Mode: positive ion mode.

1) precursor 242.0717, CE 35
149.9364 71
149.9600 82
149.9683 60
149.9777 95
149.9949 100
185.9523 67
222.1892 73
The ion is C9H14NaO6+. The selected precursor is its M+1 isotope peak. Elutes at 458 s.

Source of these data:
Organism or sample type: Vibrio cholerae
Instrument: Thermo Fusion Orbitrap
Material: bacterial cells
Method: rp pos
Strain: N16961 background
Run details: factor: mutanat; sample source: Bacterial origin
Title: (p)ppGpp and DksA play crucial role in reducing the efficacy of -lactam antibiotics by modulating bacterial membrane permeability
